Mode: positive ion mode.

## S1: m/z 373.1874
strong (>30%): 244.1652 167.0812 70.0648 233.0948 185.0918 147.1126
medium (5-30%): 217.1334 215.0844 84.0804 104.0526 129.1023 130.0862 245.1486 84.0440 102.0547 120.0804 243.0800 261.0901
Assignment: Fragments with one fitting formula: 167.0812 C8H11N2O2+, 147.1126 C6H15N2O2+, 130.0862 C6H12NO2+, 129.1023 C6H13N2O+, 120.0804 C8H10N+, 102.0547 C4H8NO2+, 84.0804 C5H10N+, 84.0440 C4H6NO+, 70.0648 C4H8N+. Commonly read as 84.0804 (lysine or pipecolate immonium), 84.0440 (glutamate or glutamine fragment), 70.0648 (proline immonium), though other structures fit. Formula candidates: C19H25N4O4+ (score 0.21, explains 93%). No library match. It comes off at 4.2 min.

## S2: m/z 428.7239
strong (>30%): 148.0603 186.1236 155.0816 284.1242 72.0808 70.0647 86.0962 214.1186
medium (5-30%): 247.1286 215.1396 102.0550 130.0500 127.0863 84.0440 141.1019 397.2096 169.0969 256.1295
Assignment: Fragments with one fitting formula: 169.0969 C8H13N2O2+, 155.0816 C7H11N2O2+, 148.0603 C5H10NO4+, 141.1019 C7H13N2O+, 130.0500 C5H8NO3+, 127.0863 C6H11N2O+, 102.0550 C4H8NO2+, 86.0962 C5H12N+, 84.0440 C4H6NO+, 72.0808 C4H10N+, 70.0647 C4H8N+. Commonly read as 86.0962 (leucine or isoleucine immonium), 84.0440 (glutamate or glutamine fragment), 70.0647 (proline immonium), though other structures fit. No formula scored well. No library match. It comes off at 4.4 min.

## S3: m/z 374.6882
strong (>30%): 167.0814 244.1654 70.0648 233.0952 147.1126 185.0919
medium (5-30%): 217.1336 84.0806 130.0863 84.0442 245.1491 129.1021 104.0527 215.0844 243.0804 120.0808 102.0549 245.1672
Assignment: Fragments with one fitting formula: 167.0814 C8H11N2O2+, 147.1126 C6H15N2O2+, 130.0863 C6H12NO2+, 129.1021 C6H13N2O+, 120.0808 C8H10N+, 102.0549 C4H8NO2+, 84.0806 C5H10N+, 84.0442 C4H6NO+, 70.0648 C4H8N+. Commonly read as 120.0808 (phenylalanine immonium), 84.0806 (lysine or pipecolate immonium), 84.0442 (glutamate or glutamine fragment), though other structures fit. No formula scored well. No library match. It comes off at 4.0 min.

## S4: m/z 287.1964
strong (>30%): 110.0709 116.0702 [C5H10NO2+ loss of C9H17NO2] 287.1959 [C14H27N2O4+ precursor] 82.0649 [C5H8N+] 70.0648 [C4H8N+]
medium (5-30%): 251.1500 223.1552 86.0962 [C5H12N+] 178.1338 74.0234 [C2H4NO2+] 269.1860 [C14H25N2O3+ loss of H2O] 128.0708 [C6H10NO2+ loss of C8H17NO2] 83.0640 224.1627
weak (<5%): 95.0600 [C5H7N2+ loss of C9H20O4] 111.0737 252.1554 117.0729
Assignment: Ion formula probably C14H27N2O4+. (p = 0.51). It comes off at 4.0 min.

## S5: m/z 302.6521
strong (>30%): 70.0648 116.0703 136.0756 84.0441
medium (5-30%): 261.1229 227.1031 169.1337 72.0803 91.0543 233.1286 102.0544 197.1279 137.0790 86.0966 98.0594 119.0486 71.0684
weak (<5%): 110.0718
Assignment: Fragments with one fitting formula: 102.0544 C4H8NO2+, 91.0543 C7H7+, 86.0966 C5H12N+, 84.0441 C4H6NO+, 72.0803 C4H10N+, 70.0648 C4H8N+. Commonly read as 91.0543 (benzyl or tropylium), 84.0441 (glutamate or glutamine fragment), 70.0648 (proline immonium), though other structures fit. No formula scored well. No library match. It comes off at 3.9 min.

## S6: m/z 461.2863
strong (>30%): 110.0709 [C5H8N3+] 251.1504 [C12H19N4O2+] 461.2866 [C23H37N6O4+ precursor] 229.1547 [C11H21N2O3+] 223.1552 [C11H19N4O+]
medium (5-30%): 70.0647 [C4H8N+] 178.1338 [C10H16N3+] 86.0962 [C5H12N+] 157.0968 [C7H13N2O2+] 263.1391 [C14H19N2O3+ loss of C9H18N4O] 459.2620 252.1537 433.2923 [C22H37N6O3+ loss of CO]
weak (<5%): 360.1916 [C19H26N3O4+ loss of C4H11N3] 111.0740 197.1287 [C10H17N2O2+] 230.1578 138.0661 [C6H8N3O+]
Assignment: Ion formula probably C23H37N6O4+. (p = 0.57). It comes off at 4.5 min.

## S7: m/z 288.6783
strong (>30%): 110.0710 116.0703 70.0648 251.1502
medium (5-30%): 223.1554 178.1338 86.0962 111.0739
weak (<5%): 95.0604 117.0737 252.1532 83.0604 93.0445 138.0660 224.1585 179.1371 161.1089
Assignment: Fragments with one fitting formula: 86.0962 C5H12N+, 70.0648 C4H8N+. Commonly read as 86.0962 (leucine or isoleucine immonium), 70.0648 (proline immonium), though other structures fit. No formula scored well. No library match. It comes off at 4.4 min.

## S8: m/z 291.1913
strong (>30%): 110.0710 116.0702 [C5H10NO2+ loss of C8H17NO3] 70.0648 [C4H8N+] 131.0814 [C5H11N2O2+ loss of C8H16O3] 291.1919 [C13H27N2O5+ precursor]
medium (5-30%): 111.0736 86.0597 [C4H8NO+] 251.1503 114.0550 [C5H8NO2+ loss of C8H19NO3] 86.0963 [C5H12N+] 223.1553 117.0734 178.1333 149.0921 [C5H13N2O3+ loss of C8H14O2] 261.0981 252.1528 273.1805 [C13H25N2O4+ loss of H2O] 123.0664
Assignment: C13H27N2O5+; most likely C13H26N2O5 as [M+H]+. No structure assigned. (p = 0.75). It comes off at 4.1 min.

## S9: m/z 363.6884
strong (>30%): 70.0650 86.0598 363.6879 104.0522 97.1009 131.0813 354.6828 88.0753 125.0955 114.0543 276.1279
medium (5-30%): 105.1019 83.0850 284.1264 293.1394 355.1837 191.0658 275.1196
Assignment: Fragments with one fitting formula: 131.0813 C5H11N2O2+, 114.0543 C5H8NO2+, 105.1019 C4H13N2O+, 97.1009 C7H13+, 88.0753 C4H10NO+, 86.0598 C4H8NO+, 83.0850 C6H11+, 70.0650 C4H8N+. Commonly read as 70.0650 (proline immonium), though other structures fit. No formula scored well. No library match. It comes off at 4.5 min.

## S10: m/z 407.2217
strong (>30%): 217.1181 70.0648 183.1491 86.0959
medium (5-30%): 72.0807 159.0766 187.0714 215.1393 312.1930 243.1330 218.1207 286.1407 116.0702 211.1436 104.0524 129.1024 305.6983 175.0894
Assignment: Fragments with one fitting formula: 159.0766 C6H11N2O3+, 129.1024 C6H13N2O+, 116.0702 C5H10NO2+, 86.0959 C5H12N+, 72.0807 C4H10N+, 70.0648 C4H8N+. Commonly read as 86.0959 (leucine or isoleucine immonium), 70.0648 (proline immonium), though other structures fit. Formula candidates: C18H35N2O6S+ (score 0.10, explains 94%). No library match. It comes off at 4.4 min.

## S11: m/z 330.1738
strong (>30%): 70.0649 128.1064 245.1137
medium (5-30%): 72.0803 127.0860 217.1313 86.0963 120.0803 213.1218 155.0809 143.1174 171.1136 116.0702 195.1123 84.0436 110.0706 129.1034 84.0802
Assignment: Fragments with one fitting formula: 143.1174 C7H15N2O+, 120.0803 C8H10N+, 116.0702 C5H10NO2+, 110.0706 C5H8N3+, 86.0963 C5H12N+, 84.0802 C5H10N+, 84.0436 C4H6NO+, 72.0803 C4H10N+, 70.0649 C4H8N+. Commonly read as 120.0803 (phenylalanine immonium), 86.0963 (leucine or isoleucine immonium), 70.0649 (proline immonium), though other structures fit. No formula scored well. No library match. It comes off at 4.1 min.

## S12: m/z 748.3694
strong (>30%): 244.1654 [C11H22N3O3+] 748.3685 [C35H54N7O9S+ precursor]
medium (5-30%): 217.1333 [C13H17N2O+] 261.0904 233.0952 70.0648 [C4H8N+] 245.1284 [C14H17N2O2+] 147.1124 [C6H15N2O2+] 226.1546 [C11H20N3O2+] 245.1684 129.1020 [C6H13N2O+] 488.2872 185.0918 [C8H13N2O3+] 391.2336 358.1436
weak (<5%): 116.0705 [C5H10NO2+] 218.1364 84.0807
Assignment: Likely CSCCC(NC(=O)C(N)CCC(=O)O)C(=O)N1CCCC1C(=O)NC(Cc1ccccc1)C(=O)N1CCCC1C(=O)NC(CCCCN)C(=O)O or a close isomer (C35H53N7O9S, [M+H]+). Class: Polypeptides. (p = 0.77). It comes off at 4.1 min.
Possible structures for C35H53N7O9S [M+H]+ (probability): CSCCC(NC(=O)C(N)CCC(=O)O)C(=O)N1CCCC1C(=O)NC(Cc1ccccc1)C(=O)N1CCCC1C(=O)NC(CCCCN)C(=O)O 0.77 | other 0.23

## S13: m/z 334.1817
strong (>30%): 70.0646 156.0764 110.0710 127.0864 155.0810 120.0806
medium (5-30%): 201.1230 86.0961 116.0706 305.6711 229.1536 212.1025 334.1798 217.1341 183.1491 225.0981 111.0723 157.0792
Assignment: Fragments with one fitting formula: 127.0864 C6H11N2O+, 120.0806 C8H10N+, 116.0706 C5H10NO2+, 110.0710 C5H8N3+, 86.0961 C5H12N+, 70.0646 C4H8N+. Commonly read as 120.0806 (phenylalanine immonium), 110.0710 (histidine immonium), 86.0961 (leucine or isoleucine immonium), though other structures fit. No formula scored well. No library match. It comes off at 4.2 min.

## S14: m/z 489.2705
strong (>30%): 70.0648 [C4H8N+] 489.2708 [C25H37N4O6+ precursor] 229.1544 [C11H21N2O3+] 136.0756 [C8H10NO+] 233.1286 [C13H17N2O2+]
medium (5-30%): 116.0705 [C5H10NO2+] 183.1494 [C10H19N2O+] 211.1441 [C11H19N2O2+] 279.1338 [C14H19N2O4+] 86.0962 [C5H12N+] 374.2070 [C20H28N3O4+ loss of C5H9NO2] 98.0602 [C5H8NO+] 261.1237 [C14H17N2O3+] 376.1869 [C19H26N3O5+ loss of C6H11NO] 234.1318
weak (<5%): 235.1443 [C13H19N2O2+] 126.0554 [C6H8NO2+] 137.0789
Assignment: [M+H]+ of C25H36N4O6; a weak lead is CC(C)CC(N)C(=O)N1CCCC1C(=O)NC(Cc1ccc(O)cc1)C(=O)N1CCCC1C(=O)O or something close to it. Class: Polypeptides. (p = 0.52). It comes off at 4.5 min.
Possible structures for C25H36N4O6 [M+H]+ (probability): CC(C)CC(N)C(=O)N1CCCC1C(=O)NC(Cc1ccc(O)cc1)C(=O)N1CCCC1C(=O)O 0.11 | other 0.89

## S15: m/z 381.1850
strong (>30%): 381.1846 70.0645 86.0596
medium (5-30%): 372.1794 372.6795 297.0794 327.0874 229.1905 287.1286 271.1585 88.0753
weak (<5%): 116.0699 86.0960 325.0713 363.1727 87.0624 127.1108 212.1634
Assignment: Fragments with one fitting formula: 116.0699 C5H10NO2+, 88.0753 C4H10NO+, 86.0960 C5H12N+, 86.0596 C4H8NO+, 70.0645 C4H8N+. Commonly read as 70.0645 (proline immonium), though other structures fit. No formula scored well. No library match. It comes off at 4.3 min.

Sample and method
Organism: Burkholderia cenocepacia
MS platform: impact II
Extract: C18 SPE
Strain: J2315
Method: positive mode, impact II
Medium: M9 minimal medium
Project: 04142022 B.cenocepacia pigment specific metabolism
Keywords: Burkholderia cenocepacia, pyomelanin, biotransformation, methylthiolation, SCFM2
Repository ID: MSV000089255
